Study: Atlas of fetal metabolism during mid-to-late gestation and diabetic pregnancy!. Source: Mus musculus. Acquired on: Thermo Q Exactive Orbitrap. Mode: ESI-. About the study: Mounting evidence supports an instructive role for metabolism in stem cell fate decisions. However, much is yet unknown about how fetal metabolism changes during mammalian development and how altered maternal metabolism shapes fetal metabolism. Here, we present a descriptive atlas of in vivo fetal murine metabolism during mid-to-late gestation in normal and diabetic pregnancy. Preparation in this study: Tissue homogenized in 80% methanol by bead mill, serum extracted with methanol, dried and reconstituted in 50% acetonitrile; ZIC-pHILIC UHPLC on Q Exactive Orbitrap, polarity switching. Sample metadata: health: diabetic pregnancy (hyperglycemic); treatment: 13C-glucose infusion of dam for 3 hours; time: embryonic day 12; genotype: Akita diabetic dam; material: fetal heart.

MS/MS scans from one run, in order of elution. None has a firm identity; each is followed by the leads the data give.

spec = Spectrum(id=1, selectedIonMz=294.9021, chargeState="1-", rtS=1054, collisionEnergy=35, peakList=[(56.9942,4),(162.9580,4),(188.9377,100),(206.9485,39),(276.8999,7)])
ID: Reads as inorganic or metal-containing ion.

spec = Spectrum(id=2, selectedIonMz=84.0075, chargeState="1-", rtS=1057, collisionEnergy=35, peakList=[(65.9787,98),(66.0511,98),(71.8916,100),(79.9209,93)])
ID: Reads as inorganic or metal-containing ion.

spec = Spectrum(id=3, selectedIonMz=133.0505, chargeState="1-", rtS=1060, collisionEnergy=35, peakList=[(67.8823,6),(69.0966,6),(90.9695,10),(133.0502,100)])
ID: Tentative composition C5H9O4-.

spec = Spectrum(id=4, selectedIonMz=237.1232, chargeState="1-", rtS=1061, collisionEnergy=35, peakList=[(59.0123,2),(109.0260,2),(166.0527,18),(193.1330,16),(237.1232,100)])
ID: Tentative composition C12H17N2O3-. A better scan would help confirm this.

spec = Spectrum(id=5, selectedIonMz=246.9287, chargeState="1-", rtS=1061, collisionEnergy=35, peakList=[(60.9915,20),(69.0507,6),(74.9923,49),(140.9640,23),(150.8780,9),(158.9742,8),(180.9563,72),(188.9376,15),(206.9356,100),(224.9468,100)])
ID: Reads as inorganic or metal-containing ion.

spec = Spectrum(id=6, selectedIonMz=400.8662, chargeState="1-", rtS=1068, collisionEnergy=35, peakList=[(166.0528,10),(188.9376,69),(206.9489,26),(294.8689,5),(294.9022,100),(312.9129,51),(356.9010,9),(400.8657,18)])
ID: Reads as inorganic or metal-containing ion.

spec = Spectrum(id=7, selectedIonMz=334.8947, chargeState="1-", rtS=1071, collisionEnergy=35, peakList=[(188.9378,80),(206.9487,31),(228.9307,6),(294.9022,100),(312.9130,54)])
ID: Reads as inorganic or metal-containing ion.

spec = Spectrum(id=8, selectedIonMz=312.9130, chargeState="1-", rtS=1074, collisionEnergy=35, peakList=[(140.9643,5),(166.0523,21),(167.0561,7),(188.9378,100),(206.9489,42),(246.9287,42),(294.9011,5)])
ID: Reads as inorganic or metal-containing ion.

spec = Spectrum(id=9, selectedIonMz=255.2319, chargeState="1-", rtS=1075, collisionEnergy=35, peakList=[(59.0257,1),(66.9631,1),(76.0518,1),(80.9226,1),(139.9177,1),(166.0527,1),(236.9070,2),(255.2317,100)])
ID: Tentative composition C16H31O2-.

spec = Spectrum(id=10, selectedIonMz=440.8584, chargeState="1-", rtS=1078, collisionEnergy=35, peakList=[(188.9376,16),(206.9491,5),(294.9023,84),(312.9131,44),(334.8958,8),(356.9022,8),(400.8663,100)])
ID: Reads as inorganic or metal-containing ion.

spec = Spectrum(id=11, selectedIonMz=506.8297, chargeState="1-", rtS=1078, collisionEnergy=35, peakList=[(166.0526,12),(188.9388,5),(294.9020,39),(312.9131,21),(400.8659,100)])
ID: Reads as inorganic or metal-containing ion.

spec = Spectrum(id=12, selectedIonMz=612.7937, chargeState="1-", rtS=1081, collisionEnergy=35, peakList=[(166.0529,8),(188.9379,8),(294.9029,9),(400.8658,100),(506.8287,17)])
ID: Reads as inorganic or metal-containing ion.

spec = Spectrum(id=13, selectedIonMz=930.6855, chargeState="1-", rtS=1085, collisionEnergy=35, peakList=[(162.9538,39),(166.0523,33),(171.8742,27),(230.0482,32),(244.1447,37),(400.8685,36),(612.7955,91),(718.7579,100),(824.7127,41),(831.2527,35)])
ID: Tentative composition C51H96NO13-. A better scan would help confirm this. Some main peaks are unassigned, so the spectrum may be mixed.

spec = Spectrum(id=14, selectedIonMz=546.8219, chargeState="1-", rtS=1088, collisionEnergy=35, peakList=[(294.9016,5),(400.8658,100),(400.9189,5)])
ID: Reads as inorganic or metal-containing ion.

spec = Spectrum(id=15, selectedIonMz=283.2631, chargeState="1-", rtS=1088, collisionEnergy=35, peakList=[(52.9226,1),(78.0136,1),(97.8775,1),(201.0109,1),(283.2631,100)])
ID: Ion formula C18H35O2-; adduct and structure open.

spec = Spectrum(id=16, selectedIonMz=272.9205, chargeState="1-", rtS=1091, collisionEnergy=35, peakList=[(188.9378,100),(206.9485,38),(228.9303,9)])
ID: Reads as inorganic or metal-containing ion.
